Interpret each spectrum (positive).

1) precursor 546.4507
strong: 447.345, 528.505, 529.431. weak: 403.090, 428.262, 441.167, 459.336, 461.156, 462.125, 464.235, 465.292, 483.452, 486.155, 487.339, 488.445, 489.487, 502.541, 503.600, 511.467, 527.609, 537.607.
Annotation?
Best ion formula, uncertain: C34H60NO4+. It comes off at 90.0 min.

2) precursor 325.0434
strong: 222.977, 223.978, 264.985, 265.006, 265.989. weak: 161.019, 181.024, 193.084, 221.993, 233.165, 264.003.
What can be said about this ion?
Likely calcium adduct ion: CaC16H15NO2S+. Confidence 0.63. It comes off at 88.3 min.

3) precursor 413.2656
strong: 301.141 [C16H22NaO4+], 395.311. weak: 170.979, 188.982, 255.164, 273.125, 302.211, 313.246, 325.204, 331.120, 339.218, 352.198, 353.267, 355.178, 368.871, 394.354, 396.330.
Annotation?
Best ion formula, uncertain: C24H38NaO4+. Likely class: Benzene and substituted derivatives. Confidence 0.66. It comes off at 83.6 min.
Ranked candidates for C24H38O4 [M+Na]+: 0.06 Diisooctyl phthalate, CC(C)CCCCCOC(=O)c1ccccc1C(=O)OCCCCCC(C)C; 0.05 Dioctyl Phthalate, CCCCCCCCOC(=O)c1ccccc1C(=O)OCCCCCCCC; 0.89 none of these

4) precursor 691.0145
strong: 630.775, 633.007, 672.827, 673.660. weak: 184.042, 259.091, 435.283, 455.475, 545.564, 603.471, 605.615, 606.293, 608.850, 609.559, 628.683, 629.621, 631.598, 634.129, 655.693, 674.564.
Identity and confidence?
Reads as inorganic or metal-containing ion. A better scan would help confirm this. Confidence 0.78. It comes off at 83.2 min.

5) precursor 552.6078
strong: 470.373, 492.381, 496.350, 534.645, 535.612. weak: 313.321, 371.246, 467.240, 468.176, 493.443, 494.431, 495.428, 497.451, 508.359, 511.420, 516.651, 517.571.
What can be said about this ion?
Best ion formula, uncertain: C37H78NO+. A better scan would help confirm this. It comes off at 83.7 min.

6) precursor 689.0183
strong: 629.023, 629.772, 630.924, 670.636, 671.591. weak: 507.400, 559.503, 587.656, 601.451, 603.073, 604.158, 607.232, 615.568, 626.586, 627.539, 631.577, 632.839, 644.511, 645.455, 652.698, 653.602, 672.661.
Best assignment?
Reads as inorganic or metal-containing ion. A better scan would help confirm this. Confidence 0.78. It comes off at 86.6 min.

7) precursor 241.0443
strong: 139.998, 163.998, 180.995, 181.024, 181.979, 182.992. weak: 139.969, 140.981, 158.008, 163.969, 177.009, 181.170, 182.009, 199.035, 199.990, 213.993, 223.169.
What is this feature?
Mass differences fit C2H2O to 199.035, C2H4O2 to 181.024. Formula: undetermined. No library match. It comes off at 85.6 min.

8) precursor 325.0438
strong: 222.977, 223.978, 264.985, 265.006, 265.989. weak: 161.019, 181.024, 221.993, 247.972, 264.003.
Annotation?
Likely calcium adduct ion: CaC16H15NO2S+. Confidence 0.63. It comes off at 84.7 min.

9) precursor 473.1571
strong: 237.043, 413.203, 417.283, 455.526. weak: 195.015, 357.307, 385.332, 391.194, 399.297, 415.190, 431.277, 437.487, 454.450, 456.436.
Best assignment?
Best ion formula, uncertain: C23H26ClN4O5+. It comes off at 89.0 min.

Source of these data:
Species: Homo sapiens
Instrument: LTQ Orbitrap Velos
Study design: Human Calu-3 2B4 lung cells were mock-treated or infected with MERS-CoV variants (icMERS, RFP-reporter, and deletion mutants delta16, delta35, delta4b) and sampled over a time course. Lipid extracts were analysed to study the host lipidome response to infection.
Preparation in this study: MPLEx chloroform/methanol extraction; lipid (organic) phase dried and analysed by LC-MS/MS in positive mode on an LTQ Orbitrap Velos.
Treatment: MERS-CoV delta4b mutant infection
Time: 12 hours
Method: lipidomics, positive mode
Material: Calu-3 2B4 cells
Study: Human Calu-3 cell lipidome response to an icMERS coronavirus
